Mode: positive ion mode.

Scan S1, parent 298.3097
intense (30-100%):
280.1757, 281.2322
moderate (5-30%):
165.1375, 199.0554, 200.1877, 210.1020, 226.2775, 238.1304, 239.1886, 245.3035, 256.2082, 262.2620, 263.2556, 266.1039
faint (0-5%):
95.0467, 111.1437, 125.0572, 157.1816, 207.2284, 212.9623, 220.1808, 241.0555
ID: Best ion formula, uncertain: C19H40NO+. Some main peaks are unassigned, so the spectrum may be mixed. Retention 36.2 min.

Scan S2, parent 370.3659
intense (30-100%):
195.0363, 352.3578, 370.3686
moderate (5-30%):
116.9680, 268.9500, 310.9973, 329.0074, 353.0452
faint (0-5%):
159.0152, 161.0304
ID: Best ion formula, uncertain: C23H48NO2+. This scan alone may not settle the call. Some main peaks are unassigned, so the spectrum may be mixed. Retention 36.3 min.

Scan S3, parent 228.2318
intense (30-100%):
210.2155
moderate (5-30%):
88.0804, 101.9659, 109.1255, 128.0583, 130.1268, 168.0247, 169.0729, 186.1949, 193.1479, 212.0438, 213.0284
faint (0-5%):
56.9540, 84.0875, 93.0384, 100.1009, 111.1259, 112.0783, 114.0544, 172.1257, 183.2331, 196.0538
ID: Best ion formula, uncertain: C14H30NO+. This scan alone may not settle the call. Some main peaks are unassigned, so the spectrum may be mixed. Retention 35.7 min.

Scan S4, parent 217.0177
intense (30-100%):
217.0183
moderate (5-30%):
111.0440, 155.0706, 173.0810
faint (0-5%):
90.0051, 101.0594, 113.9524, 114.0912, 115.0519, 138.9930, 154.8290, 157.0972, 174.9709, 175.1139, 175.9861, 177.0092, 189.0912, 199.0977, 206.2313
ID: Unassigned. Retention 35.5 min.

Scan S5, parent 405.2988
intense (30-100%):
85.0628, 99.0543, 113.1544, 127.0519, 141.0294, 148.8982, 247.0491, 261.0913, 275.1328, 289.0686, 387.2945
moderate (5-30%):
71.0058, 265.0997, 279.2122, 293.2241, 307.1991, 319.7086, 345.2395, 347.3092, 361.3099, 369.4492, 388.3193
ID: Best ion formula, uncertain: C25H41O4+. This scan alone may not settle the call. Some main peaks are unassigned, so the spectrum may be mixed. Retention 35.4 min.

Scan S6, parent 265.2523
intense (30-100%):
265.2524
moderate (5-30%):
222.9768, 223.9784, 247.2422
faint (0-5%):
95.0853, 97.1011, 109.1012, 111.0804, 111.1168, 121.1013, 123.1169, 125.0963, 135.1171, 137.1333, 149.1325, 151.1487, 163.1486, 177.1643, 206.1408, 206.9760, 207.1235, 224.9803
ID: Ion formula C18H33O+; adduct and structure open. Likely class: Fatty Acyls. (p = 1.00). Retention 34.9 min.
Annotated peaks: 95.0853: C7H11+; 97.1011: C7H13+; 109.1012: C8H13+; 111.0804: C7H11O+; 111.1168: C8H15+; 121.1013: C9H13+; 123.1169: C9H15+; 125.0963: C8H13O+; 135.1171: C10H15+; 137.1333: C10H17+; 149.1325: C11H17+; 151.1487: C11H19+; 163.1486: C12H19+; 177.1643: C13H21+ loss of C5H12O; 247.2422: C18H31+ loss of H2O; 265.2524: C18H33O+ precursor

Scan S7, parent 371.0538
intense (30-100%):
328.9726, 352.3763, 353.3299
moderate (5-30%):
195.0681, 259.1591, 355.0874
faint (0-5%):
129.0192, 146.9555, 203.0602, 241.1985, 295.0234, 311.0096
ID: Likely metal adduct ion. This scan alone may not settle the call. (p = 0.76). Retention 36.1 min.

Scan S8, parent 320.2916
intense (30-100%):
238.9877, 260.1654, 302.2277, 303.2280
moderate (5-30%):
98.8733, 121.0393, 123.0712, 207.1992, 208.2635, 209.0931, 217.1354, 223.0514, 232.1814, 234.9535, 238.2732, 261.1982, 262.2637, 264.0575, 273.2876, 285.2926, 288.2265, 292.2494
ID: Best ion formula, uncertain: C19H39NNaO+. This ion alone may not settle the call. Some main peaks are unassigned, so the spectrum may be mixed. Retention 35.0 min.

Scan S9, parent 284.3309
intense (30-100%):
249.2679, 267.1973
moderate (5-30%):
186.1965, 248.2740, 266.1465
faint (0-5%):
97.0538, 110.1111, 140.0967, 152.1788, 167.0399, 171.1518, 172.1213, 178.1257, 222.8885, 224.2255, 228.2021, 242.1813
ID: Best ion formula, uncertain: C19H42N+. Some main peaks are unassigned, so the spectrum may be mixed. Retention 35.4 min.

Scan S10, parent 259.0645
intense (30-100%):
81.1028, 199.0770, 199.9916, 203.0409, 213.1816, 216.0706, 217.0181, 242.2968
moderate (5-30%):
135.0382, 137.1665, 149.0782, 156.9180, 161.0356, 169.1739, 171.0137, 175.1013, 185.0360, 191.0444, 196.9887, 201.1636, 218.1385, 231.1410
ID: Mass differences fit C3H6 to 217.0181, C3H9N to 199.9916. Retention 36.3 min.

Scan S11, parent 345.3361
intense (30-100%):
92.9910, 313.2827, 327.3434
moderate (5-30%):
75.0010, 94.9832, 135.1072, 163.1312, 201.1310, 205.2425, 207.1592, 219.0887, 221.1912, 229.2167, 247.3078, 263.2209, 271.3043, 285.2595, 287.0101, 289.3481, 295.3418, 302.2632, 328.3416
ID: Best ion formula, uncertain: C21H45O3+. This scan alone may not settle the call. Some main peaks are unassigned, so the spectrum may be mixed. Retention 36.3 min.

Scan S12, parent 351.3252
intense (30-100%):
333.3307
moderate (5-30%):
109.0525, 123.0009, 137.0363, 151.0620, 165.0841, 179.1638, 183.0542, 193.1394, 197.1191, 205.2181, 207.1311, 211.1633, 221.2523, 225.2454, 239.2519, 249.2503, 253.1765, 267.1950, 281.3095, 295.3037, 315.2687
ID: Ion formula C23H43O2+; adduct and structure open. This scan alone may not settle the call. Some main peaks are unassigned, so the spectrum may be mixed. Retention 34.8 min.

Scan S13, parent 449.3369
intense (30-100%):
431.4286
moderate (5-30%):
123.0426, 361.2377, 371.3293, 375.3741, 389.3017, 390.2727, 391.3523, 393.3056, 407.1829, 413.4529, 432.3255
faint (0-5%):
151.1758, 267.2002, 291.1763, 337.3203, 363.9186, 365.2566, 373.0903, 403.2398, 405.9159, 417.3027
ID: Best ion formula, uncertain: C26H45N2O4+. This scan alone may not settle the call. Some main peaks are unassigned, so the spectrum may be mixed. Retention 34.8 min.

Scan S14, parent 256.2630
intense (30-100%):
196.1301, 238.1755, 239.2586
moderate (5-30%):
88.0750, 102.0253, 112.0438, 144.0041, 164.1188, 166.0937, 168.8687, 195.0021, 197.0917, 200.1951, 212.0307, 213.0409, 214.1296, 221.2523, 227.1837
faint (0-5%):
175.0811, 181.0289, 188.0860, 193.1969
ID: Best ion formula, uncertain: C16H34NO+. This scan alone may not settle the call. Some main peaks are unassigned, so the spectrum may be mixed. Retention 35.4 min.

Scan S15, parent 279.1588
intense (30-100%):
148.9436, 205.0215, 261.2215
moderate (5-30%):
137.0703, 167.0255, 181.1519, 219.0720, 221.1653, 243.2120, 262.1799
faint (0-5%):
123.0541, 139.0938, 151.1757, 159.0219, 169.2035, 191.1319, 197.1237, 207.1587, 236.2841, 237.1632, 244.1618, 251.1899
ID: Ion formula C16H23O4+; adduct and structure open. This scan alone may not settle the call. Some main peaks are unassigned, so the spectrum may be mixed. Retention 35.9 min.

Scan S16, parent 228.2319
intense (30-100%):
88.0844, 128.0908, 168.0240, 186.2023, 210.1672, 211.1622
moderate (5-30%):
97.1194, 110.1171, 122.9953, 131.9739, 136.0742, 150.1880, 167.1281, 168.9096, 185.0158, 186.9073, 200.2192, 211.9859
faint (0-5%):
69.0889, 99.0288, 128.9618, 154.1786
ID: Best ion formula, uncertain: C14H30NO+. This scan alone may not settle the call. Some main peaks are unassigned, so the spectrum may be mixed. Retention 34.7 min.

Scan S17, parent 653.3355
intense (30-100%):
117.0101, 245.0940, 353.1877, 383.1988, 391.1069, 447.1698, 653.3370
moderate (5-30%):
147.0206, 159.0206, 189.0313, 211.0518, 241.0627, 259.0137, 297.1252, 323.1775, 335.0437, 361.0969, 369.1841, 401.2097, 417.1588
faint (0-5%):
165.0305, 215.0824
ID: Best ion formula, uncertain: C34H55O8P2+. (p = 0.57). Retention 36.0 min.
Annotated peaks: 147.0206: C5H8O3P+; 159.0206: C6H8O3P+; 189.0313: C7H10O4P+; 211.0518: C10H12O3P+; 241.0627: C11H14O4P+; 245.0940: C11H18O4P+; 259.0137: C6H13O7P2+; 297.1252: C15H22O4P+; 323.1775: C18H28O3P+; 335.0437: C12H17O7P2+; 353.1877: C19H30O4P+; 361.0969: C15H23O6P2+; 369.1841: C19H30O5P+; 383.1988: C20H32O5P+; 391.1069: C16H25O7P2+; 417.1588: C19H31O6P2+; 447.1698: C20H33O7P2+; 653.3370: C34H55O8P2+ precursor

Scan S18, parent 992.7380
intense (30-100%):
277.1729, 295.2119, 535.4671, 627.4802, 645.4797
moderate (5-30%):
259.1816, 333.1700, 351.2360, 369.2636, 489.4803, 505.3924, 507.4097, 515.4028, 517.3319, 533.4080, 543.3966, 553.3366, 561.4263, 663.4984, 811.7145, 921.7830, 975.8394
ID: Best ion formula, uncertain: C57H102NO12+. This scan alone may not settle the call. Retention 36.4 min.

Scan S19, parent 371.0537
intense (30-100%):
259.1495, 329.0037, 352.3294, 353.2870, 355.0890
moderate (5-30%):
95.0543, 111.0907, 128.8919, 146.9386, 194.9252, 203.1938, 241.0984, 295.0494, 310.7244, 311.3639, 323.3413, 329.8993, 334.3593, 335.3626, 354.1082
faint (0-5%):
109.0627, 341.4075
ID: Likely metal adduct ion. This scan alone may not settle the call. (p = 0.76). Retention 34.6 min.

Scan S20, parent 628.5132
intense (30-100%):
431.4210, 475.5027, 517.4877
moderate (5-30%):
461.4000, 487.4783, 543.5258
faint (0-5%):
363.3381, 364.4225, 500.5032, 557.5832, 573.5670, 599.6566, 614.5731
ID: Likely inorganic or metal-containing ion. This scan alone may not settle the call. (p = 0.78). Retention 35.1 min.

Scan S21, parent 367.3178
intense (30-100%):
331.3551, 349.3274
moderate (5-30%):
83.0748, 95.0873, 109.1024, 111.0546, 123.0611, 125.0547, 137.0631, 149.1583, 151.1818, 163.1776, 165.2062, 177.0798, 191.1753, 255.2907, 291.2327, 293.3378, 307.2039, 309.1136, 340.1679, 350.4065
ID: Best ion formula, uncertain: C21H44NaO3+. This ion alone may not settle the call. Retention 36.1 min.

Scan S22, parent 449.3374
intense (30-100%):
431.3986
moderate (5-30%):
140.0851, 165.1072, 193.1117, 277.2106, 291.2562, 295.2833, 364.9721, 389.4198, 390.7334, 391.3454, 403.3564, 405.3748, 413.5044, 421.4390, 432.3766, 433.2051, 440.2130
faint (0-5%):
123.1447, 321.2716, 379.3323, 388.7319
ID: Best ion formula, uncertain: C26H45N2O4+. This scan alone may not settle the call. Some main peaks are unassigned, so the spectrum may be mixed. Retention 35.9 min.

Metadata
Organism or sample type: Homo sapiens
Mass spectrometer: LTQ Orbitrap Velos
Material: Calu-3 2B4 cells
Treatment: MERS-CoV delta16 mutant infection
Method: lipidomics, positive mode
Time: 7 hours
Title: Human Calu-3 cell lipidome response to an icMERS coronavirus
